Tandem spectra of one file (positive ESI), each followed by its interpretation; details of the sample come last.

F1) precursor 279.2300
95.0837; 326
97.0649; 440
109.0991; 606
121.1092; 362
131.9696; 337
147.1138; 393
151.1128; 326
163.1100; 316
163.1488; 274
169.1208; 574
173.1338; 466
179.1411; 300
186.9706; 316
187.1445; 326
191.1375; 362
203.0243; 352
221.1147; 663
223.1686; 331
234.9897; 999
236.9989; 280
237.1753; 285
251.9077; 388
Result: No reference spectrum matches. No confident formula. Neutral losses: C4H8 to 223.1686. Retention 5.9 min.

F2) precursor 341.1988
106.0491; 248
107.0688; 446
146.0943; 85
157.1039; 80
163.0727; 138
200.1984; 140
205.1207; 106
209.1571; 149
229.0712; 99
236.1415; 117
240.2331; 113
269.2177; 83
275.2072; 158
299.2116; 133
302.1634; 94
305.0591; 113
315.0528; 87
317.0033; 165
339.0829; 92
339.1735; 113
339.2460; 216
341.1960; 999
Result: The ion is C15H33O6S+. A better scan would help confirm this. Retention 5.6 min.

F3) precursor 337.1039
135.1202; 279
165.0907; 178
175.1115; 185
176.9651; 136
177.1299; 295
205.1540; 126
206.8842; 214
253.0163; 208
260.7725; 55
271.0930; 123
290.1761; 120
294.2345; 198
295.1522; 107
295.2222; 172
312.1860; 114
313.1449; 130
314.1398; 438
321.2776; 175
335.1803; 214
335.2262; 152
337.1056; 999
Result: The ion is C18H18NaO5+. This ion alone may not settle the call. Much of the strong signal is not assigned to this ion. Retention 6.1 min.

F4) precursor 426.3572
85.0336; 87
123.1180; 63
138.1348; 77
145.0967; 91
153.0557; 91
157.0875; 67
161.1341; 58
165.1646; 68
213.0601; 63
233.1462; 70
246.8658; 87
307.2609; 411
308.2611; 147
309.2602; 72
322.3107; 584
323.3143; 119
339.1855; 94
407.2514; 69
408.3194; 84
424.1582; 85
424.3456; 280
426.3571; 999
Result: Ion formula probably C25H48NO4+. A better scan would help confirm this. Retention 6.1 min.

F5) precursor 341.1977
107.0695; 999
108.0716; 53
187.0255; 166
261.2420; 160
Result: [M+H]+ of C15H32O6S; a weak lead is 2-(2-undecoxyethoxy)ethyl hydrogen sulfate, CCCCCCCCCCCOCCOCCOS(=O)(=O)O or something close to it. (p = 0.59). Retention 5.5 min.
Possible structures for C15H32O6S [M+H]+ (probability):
0.59 2-(2-undecoxyethoxy)ethyl hydrogen sulfate, CCCCCCCCCCCOCCOCCOS(=O)(=O)O
0.41 not listed

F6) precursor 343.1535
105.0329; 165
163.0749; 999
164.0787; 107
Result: Tentatively Di(propylene glycol) dibenzoate, CC(COCC(C)OC(=O)c1ccccc1)OC(=O)c1ccccc1 (C20H22O5, [M+H]+). (p = 0.61). Retention 6.2 min.
Possible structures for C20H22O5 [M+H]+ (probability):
0.61 Di(propylene glycol) dibenzoate, CC(COCC(C)OC(=O)c1ccccc1)OC(=O)c1ccccc1
0.11 2-(2-benzoyloxypropoxy)propyl benzoate, CC(COC(=O)c1ccccc1)OCC(C)OC(=O)c1ccccc1
0.10 3-(3-benzoyloxypropoxy)propyl benzoate, O=C(OCCCOCCCOC(=O)c1ccccc1)c1ccccc1
0.09 2-(1-benzoyloxypropan-2-yloxy)propyl benzoate, CC(COC(=O)c1ccccc1)OC(C)COC(=O)c1ccccc1
0.09 not listed

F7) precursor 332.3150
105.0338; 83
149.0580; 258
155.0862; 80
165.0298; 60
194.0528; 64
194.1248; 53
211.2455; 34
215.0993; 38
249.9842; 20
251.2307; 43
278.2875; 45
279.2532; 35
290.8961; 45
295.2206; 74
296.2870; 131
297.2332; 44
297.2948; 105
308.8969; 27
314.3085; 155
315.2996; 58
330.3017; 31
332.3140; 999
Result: Ion formula probably C19H42NO3+. Retention 5.6 min.

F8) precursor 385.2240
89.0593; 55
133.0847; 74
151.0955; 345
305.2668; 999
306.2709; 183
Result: [M+H]+ of C17H36O7S; a weak lead is 2-[2-(2-undecoxyethoxy)ethoxy]ethyl hydrogen sulfate, CCCCCCCCCCCOCCOCCOCCOS(=O)(=O)O or something close to it. Likely class: Organic sulfuric acids and derivatives. (p = 0.62). Retention 5.6 min.
Possible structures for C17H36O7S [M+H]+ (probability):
0.62 2-[2-(2-undecoxyethoxy)ethoxy]ethyl hydrogen sulfate, CCCCCCCCCCCOCCOCCOCCOS(=O)(=O)O
0.38 not listed

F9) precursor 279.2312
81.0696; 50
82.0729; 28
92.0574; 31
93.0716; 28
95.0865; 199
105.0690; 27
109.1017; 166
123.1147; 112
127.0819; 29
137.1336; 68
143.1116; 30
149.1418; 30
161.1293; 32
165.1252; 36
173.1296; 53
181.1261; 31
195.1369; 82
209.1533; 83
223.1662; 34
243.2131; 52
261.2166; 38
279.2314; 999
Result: The ion is C18H31O2+. A better scan would help confirm this. Retention 6.0 min.

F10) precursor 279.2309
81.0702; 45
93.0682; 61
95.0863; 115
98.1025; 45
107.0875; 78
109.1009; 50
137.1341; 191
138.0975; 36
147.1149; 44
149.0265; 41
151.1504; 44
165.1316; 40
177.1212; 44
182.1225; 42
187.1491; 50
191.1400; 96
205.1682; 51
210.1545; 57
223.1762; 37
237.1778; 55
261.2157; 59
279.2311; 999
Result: The ion is C18H31O2+. Retention 6.0 min.

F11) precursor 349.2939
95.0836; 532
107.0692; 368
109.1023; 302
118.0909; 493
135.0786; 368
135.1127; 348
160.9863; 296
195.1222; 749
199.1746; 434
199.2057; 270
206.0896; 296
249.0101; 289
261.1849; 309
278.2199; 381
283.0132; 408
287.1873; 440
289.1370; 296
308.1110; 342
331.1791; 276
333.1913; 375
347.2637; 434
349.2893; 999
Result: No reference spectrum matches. No confident formula. Small ions: 109.1023 C8H13+, 107.0692 C4H11O3+. Retention 5.7 min.

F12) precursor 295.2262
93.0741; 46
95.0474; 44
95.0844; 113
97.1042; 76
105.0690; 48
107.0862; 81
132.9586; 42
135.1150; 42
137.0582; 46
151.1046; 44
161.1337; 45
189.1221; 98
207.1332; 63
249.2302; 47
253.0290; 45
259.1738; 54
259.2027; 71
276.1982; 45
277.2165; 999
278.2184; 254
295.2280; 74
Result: The ion is C18H31O3+. (p = 1.00). Retention 6.2 min.

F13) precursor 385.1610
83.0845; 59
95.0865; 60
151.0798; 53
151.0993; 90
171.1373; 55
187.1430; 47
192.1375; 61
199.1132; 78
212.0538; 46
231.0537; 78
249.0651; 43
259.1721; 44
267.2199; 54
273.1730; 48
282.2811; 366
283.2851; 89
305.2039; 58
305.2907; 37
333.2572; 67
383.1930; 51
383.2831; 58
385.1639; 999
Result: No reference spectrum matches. No confident formula. Neutral losses: SO3 to 305.2039. Small ions: 95.0865 C7H11+, 83.0845 C6H11+. Retention 5.5 min.

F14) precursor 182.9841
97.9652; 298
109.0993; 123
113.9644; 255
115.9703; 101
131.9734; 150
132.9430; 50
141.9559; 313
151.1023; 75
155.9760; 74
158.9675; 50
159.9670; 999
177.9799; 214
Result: Reads as inorganic or metal-containing ion. (p = 0.80). Retention 6.2 min.

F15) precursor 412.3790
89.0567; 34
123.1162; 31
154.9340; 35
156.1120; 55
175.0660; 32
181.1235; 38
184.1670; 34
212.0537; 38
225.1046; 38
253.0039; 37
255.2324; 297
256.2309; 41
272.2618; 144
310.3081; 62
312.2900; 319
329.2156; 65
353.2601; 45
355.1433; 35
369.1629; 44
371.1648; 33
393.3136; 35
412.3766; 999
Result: Ion formula probably C25H50NO3+. Retention 6.0 min.

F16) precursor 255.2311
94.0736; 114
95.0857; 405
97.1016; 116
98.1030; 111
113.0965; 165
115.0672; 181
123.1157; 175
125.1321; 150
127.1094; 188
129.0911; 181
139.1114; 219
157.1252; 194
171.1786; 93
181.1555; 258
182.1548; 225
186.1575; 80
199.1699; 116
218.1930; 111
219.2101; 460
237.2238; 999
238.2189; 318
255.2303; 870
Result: Ion C16H31O2+, likely [M+H]+ of C16H30O2; structure open. Retention 6.0 min.

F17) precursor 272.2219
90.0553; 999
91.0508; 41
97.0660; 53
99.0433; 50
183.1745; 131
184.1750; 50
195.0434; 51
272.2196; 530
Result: [M+H]+ of C15H29NO3; probably 2-(dodecanoylamino)propanoic acid, CCCCCCCCCCCC(=O)NC(C)C(=O)O or a near isomer. Likely class: Carboxylic acids and derivatives. (p = 0.79). Retention 5.8 min.
Possible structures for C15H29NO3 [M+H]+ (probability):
0.39 2-(dodecanoylamino)propanoic acid, CCCCCCCCCCCC(=O)NC(C)C(=O)O
0.17 N-Dodecanoyl-N-methylglycine, CCCCCCCCCCCC(=O)N(C)CC(=O)O
0.44 not listed

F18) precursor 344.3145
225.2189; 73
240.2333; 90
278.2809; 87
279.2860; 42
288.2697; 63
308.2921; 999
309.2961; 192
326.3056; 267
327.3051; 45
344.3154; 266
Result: Ion C20H42NO3+, likely [M+H]+ of C20H41NO3; structure open. A better scan would help confirm this. (p = 0.76). Retention 5.5 min.

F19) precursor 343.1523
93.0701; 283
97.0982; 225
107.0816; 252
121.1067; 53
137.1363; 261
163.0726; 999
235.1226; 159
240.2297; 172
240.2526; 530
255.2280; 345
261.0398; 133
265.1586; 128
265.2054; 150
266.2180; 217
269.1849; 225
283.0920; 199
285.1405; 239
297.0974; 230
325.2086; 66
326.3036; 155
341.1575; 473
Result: Ion formula probably C20H23O5+. A better scan would help confirm this. Much of the strong signal is not assigned to this ion. Retention 6.0 min.

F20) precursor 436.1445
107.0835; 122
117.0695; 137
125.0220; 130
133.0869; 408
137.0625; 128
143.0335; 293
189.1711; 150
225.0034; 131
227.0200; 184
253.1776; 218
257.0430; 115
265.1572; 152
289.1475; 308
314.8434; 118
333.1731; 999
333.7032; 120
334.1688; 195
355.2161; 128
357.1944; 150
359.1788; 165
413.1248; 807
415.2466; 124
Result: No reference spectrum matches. No confident formula. Small ions: 117.0695 C9H9+. Retention 5.6 min.

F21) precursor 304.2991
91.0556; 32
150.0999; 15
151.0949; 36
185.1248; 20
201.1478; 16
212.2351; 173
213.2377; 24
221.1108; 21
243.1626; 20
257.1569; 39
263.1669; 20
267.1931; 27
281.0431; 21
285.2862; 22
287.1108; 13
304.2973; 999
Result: The ion is C21H38N+. Retention 5.9 min.

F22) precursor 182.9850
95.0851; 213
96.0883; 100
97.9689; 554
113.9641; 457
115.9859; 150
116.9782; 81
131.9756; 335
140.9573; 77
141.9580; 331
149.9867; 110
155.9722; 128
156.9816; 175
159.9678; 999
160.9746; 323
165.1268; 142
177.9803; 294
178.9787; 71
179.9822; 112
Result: Reads as inorganic or metal-containing ion. (p = 0.80). Retention 6.2 min.

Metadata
Species: Homo sapiens
Mass spectrometer: maXis
Preparation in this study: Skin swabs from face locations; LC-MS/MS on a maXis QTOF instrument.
Sample: material: facial skin swab; time: end of washout, week 4; treatment: no cleanser (washout, water only)
Dataset: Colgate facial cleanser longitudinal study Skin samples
Tags: Facial cleanser, skin, temporal
Repository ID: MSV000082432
